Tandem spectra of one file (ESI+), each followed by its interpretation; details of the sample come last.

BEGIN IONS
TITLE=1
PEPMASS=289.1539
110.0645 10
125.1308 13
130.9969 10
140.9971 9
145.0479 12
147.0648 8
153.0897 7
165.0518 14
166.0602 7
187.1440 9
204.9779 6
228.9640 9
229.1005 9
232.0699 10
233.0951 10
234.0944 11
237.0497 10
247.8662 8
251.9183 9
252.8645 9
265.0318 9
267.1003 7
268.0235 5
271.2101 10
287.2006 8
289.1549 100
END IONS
The ion is C12H27NaO4P+. This ion alone may not settle the call. Eluted at 274 s.

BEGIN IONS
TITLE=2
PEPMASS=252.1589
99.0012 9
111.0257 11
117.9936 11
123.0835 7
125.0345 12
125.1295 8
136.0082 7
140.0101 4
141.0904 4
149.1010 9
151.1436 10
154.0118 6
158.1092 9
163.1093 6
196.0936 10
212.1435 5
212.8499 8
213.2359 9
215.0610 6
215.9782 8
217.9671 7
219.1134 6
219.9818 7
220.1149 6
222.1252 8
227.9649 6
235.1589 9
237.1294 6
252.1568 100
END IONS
Best ion formula, uncertain: C14H22NO3+. Eluted at 311 s.

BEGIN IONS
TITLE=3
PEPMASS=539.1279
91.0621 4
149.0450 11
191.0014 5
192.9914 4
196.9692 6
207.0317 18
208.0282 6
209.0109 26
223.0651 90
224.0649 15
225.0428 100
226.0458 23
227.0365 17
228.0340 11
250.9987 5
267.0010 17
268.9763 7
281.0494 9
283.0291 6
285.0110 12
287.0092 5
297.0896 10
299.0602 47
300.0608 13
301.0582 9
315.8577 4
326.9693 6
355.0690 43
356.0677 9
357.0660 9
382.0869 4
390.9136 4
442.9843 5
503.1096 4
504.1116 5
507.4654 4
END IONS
Likely siloxane background ion. Eluted at 338 s.

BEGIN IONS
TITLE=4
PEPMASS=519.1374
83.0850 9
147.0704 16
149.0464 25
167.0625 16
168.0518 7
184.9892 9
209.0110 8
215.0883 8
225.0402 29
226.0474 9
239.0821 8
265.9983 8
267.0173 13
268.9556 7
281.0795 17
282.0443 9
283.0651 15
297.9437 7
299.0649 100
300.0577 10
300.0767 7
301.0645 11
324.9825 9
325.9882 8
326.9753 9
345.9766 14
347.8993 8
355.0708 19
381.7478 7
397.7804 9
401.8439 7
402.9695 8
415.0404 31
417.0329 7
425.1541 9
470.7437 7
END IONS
Likely siloxane background ion. A better scan would help confirm this. Eluted at 404 s.

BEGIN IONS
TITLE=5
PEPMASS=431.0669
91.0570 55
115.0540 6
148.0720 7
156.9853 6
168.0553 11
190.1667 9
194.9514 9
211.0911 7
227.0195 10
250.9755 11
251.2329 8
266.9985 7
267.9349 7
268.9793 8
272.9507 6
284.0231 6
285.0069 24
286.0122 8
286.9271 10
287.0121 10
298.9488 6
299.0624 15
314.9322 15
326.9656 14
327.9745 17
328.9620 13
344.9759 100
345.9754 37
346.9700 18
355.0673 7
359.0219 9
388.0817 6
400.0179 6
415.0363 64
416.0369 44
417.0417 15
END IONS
Precursor loses C6H10O4 to 285.0069. Fragments with one fitting formula: 115.0540 C9H7+. Eluted at 424 s.

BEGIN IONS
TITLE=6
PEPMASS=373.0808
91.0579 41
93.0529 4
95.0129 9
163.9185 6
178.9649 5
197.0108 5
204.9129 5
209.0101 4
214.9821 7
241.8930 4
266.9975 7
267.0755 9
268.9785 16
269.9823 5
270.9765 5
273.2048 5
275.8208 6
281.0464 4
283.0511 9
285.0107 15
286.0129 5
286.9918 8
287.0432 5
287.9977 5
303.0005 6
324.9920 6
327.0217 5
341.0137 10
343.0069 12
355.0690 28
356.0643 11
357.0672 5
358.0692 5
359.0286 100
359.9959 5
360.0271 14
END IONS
Fragments with one fitting formula: 95.0129 C5H3O2+. Eluted at 433 s.

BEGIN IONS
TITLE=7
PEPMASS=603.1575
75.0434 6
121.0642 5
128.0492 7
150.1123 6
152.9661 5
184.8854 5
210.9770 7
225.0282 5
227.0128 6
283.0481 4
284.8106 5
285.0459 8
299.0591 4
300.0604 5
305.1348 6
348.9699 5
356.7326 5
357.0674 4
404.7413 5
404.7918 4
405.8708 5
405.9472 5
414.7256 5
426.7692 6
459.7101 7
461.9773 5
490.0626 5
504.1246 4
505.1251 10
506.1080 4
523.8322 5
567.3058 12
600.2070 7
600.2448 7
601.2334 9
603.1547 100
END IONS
Fragments with one fitting formula: 150.1123 C6H16NO3+, 128.0492 C9H6N+, 75.0434 C3H7O2+. Eluted at 438 s.

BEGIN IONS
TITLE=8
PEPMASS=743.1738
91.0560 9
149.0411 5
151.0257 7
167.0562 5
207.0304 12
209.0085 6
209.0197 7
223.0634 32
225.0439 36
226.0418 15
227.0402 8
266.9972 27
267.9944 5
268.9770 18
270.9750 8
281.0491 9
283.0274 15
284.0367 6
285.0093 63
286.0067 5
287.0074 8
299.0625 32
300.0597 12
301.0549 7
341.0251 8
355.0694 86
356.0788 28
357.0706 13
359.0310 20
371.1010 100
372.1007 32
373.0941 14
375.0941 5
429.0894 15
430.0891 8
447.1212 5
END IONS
Likely siloxane background ion. Eluted at 454 s.

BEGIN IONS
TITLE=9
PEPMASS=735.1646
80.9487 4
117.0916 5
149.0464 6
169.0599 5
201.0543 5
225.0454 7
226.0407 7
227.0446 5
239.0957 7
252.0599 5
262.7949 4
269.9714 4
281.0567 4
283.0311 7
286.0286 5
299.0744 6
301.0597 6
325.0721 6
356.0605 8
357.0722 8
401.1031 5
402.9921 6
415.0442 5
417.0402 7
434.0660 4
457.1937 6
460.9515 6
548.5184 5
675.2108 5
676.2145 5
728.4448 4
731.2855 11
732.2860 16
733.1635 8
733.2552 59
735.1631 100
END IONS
Fragments with one fitting formula: 117.0916 C6H13O2+. Eluted at 523 s.

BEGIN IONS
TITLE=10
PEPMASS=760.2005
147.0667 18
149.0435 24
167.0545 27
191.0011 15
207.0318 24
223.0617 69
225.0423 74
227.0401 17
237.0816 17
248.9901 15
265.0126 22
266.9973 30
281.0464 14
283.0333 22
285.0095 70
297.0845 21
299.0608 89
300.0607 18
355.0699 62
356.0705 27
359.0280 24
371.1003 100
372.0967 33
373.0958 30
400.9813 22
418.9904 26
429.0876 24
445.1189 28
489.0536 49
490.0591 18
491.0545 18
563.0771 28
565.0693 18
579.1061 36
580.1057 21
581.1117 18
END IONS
Likely siloxane background ion. A better scan would help confirm this. Eluted at 533 s.

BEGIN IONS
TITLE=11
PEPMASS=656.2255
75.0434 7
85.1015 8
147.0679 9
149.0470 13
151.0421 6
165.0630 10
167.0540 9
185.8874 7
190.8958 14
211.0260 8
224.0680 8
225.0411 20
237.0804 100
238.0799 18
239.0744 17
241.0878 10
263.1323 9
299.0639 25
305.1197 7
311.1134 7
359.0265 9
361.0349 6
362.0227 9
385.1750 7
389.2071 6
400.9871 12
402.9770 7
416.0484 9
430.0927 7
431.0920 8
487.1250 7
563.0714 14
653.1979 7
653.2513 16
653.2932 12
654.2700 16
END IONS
Fragments with one fitting formula: 85.1015 C6H13+, 75.0434 C3H7O2+. Eluted at 542 s.

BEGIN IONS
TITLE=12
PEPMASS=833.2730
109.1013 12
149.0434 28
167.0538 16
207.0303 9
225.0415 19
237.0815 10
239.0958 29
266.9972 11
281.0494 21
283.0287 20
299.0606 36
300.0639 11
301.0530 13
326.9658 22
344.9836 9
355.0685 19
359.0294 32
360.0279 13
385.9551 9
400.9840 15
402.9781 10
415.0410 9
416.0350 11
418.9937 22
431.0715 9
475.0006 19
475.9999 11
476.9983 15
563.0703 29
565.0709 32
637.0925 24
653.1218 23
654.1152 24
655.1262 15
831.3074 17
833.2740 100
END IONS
Fragments with one fitting formula: 109.1013 C8H13+. Eluted at 562 s.

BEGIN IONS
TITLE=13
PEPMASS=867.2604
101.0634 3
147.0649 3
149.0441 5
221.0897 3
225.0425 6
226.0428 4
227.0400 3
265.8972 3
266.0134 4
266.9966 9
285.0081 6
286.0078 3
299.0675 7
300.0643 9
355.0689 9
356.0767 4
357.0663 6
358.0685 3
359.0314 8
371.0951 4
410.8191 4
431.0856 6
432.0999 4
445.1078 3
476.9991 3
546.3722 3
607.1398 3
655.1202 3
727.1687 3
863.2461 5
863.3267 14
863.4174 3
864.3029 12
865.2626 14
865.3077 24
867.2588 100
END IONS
No annotation. Eluted at 583 s.

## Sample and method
MS platform: maXis
Sample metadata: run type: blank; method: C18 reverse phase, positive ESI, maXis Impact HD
Project: HMP cultures full set
MassIVE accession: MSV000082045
